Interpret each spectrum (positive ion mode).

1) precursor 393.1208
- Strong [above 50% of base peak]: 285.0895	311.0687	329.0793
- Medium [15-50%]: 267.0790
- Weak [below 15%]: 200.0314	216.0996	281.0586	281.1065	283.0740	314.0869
Reads as iron adduct ion (FeC18H27NO5+). RT 206 s.

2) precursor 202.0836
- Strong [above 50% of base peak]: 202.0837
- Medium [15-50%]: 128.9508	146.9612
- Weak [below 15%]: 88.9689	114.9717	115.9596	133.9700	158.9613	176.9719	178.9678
Reads as inorganic or metal-containing ion. RT 208 s.

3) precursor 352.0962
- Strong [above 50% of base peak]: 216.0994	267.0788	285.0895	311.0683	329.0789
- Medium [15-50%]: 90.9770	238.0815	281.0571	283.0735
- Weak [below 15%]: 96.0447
Reads as iron adduct ion (FeC14H22N3O4+). A better scan would help confirm this. RT 217 s.

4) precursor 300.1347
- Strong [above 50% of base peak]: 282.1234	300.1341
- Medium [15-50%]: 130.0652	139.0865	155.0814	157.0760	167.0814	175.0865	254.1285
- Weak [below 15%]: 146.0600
[M+H]+ of C16H17N3O3; a weak lead is O=C1C2CC3(O)c4ccccc4NC3N2C(=O)C2CCCN12 or something close to it. RT 211 s.
Peak formulas, by exact mass: m/z 300.1341 C16H18N3O3+ (precursor); m/z 282.1234 C16H16N3O2+ (loss of H2O); m/z 254.1285 C15H16N3O+ (loss of CH2O2); m/z 175.0865 C10H11N2O+; m/z 167.0814 C8H11N2O2+; m/z 157.0760 C10H9N2+; m/z 155.0814 C7H11N2O2+; m/z 146.0600 C9H8NO+; m/z 139.0865 C7H11N2O+; m/z 130.0652 C9H8N+
Ranked candidates for C16H17N3O3 [M+H]+: O=C1C2CC3(O)c4ccccc4NC3N2C(=O)C2CCCN12 (0.52); other (0.48)

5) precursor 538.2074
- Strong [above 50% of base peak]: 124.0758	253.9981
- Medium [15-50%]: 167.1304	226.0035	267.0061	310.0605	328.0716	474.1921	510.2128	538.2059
Losses from the precursor: CO to 510.2128, CH2O2 + H2O to 474.1921. By mass alone: 124.0758 C7H10NO+. Candidate ion formulas, none certain: C24H37NNaO9S+ (score 0.23, explains 100%). RT 209 s.

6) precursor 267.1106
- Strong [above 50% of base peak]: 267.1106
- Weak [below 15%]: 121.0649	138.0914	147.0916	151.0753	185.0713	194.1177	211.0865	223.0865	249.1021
C14H16N2NaO2+; most likely C14H16N2O2 as [M+Na]+. No structure assigned. A better scan would help confirm this. RT 217 s.
Peak formulas, by exact mass: m/z 267.1106 C14H16N2NaO2+ (precursor); m/z 211.0865 C13H11N2O+ (loss of CH5NaO); m/z 185.0713 C11H9N2O+ (loss of C3H7NaO); m/z 151.0753 C9H11O2+; m/z 147.0916 C9H11N2+; m/z 138.0914 C8H12NO+; m/z 121.0649 C8H9O+

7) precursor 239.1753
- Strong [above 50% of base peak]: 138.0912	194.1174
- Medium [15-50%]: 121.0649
C13H23N2O2+; most likely C13H19NO2 as [M+NH4]+. No structure assigned. RT 220 s.
Peak formulas, by exact mass: m/z 194.1174 C11H16NO2+ (loss of C2H7N); m/z 138.0912 C8H12NO+; m/z 121.0649 C8H9O+
Ranked candidates for C13H19NO2 [M+NH4]+: CCC(C)C(=O)NCCc1ccc(O)cc1 (0.13); C5:0 Tyramine, CCCCC(=O)NCCc1ccc(O)cc1 (0.08); N-[2-(4-hydroxyphenyl)ethyl]-3-methylbutanamide, CC(C)CC(=O)NCCc1ccc(O)cc1 (0.06); other (0.73)

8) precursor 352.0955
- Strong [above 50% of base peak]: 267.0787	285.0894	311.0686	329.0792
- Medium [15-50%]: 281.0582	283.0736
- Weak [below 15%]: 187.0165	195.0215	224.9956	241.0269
Reads as iron adduct ion (FeC14H22N3O4+). RT 211 s.

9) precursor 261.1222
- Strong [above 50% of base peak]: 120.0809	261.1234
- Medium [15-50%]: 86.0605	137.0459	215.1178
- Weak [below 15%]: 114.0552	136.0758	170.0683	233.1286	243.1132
[M+H]+ of C14H16N2O3; probably cyclo(-L-Phe-D-6-Hyp), O=C1C(Cc2ccccc2)N=C(O)C2(O)CCCN12 or a near isomer. RT 217 s.
Peak formulas, by exact mass: m/z 261.1234 C14H17N2O3+ (precursor); m/z 243.1132 C14H15N2O2+ (loss of H2O); m/z 233.1286 C13H17N2O2+ (loss of CO); m/z 215.1178 C13H15N2O+ (loss of CH2O2); m/z 136.0758 C8H10NO+; m/z 120.0809 C8H10N+; m/z 114.0552 C5H8NO2+; m/z 86.0605 C4H8NO+
Ranked candidates for C14H16N2O3 [M+H]+: cyclo(Phe-4-Hyp), O=C1C(Cc2ccccc2)N=C(O)C2CC(O)CN12 (0.30); cyclo(-L-Phe-D-6-Hyp), O=C1C(Cc2ccccc2)N=C(O)C2(O)CCCN12 (0.22); O=C1NC(Cc2ccccc2)C(=O)N2CCC(O)C12 (0.08); 3S-hydroxylcyclo(S-Pro-S-Phe), O=C1NC(Cc2ccccc2)C(=O)N2C(O)CCC12 (0.06); other (0.34)

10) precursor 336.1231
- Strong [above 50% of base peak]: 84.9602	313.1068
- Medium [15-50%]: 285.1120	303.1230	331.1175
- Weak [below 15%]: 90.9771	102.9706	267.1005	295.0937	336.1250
Reads as calcium adduct ion (CaC14H22N3O4+). RT 214 s.

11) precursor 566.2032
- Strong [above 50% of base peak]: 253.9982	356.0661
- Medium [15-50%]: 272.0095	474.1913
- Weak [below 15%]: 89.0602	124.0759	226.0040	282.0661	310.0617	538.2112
By mass alone: 124.0759 C7H10NO+, 89.0602 C4H9O2+. RT 215 s.

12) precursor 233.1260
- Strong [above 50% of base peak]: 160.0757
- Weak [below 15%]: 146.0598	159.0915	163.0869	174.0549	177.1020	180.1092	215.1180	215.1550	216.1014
By mass alone: 159.0915 C10H11N2+. RT 212 s.

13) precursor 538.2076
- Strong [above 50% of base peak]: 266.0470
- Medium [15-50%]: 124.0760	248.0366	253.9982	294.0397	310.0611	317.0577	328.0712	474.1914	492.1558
Losses from the precursor: CH2O2 + H2O to 474.1914. By mass alone: 124.0760 C7H10NO+. RT 215 s.

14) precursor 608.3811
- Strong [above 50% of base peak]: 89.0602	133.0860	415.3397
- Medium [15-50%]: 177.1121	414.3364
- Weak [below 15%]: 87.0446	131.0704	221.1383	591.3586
By mass alone: 89.0602 C4H9O2+, 87.0446 C4H7O2+. Possible markers: 89.0602 (polyethylene glycol unit). Candidate ion formulas, none certain: C33H54NO9+ (score 0.43, explains 94%). RT 222 s.

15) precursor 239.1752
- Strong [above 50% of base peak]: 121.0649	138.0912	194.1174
C13H23N2O2+; most likely C13H19NO2 as [M+NH4]+. No structure assigned. RT 209 s.
Peak formulas, by exact mass: m/z 194.1174 C11H16NO2+ (loss of C2H7N); m/z 138.0912 C8H12NO+; m/z 121.0649 C8H9O+
Ranked candidates for C13H19NO2 [M+NH4]+: CCC(C)C(=O)NCCc1ccc(O)cc1 (0.13); C5:0 Tyramine, CCCCC(=O)NCCc1ccc(O)cc1 (0.08); N-[2-(4-hydroxyphenyl)ethyl]-3-methylbutanamide, CC(C)CC(=O)NCCc1ccc(O)cc1 (0.06); other (0.73)

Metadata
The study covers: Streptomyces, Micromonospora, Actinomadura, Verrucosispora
Instrument: Q Exactive
Method: Q Exactive, C18, positive mode
Time: 7 days
Medium: medium A1
Material: bacterial culture crude extract
Extract: ethyl acetate
Strain: PTE-029
Data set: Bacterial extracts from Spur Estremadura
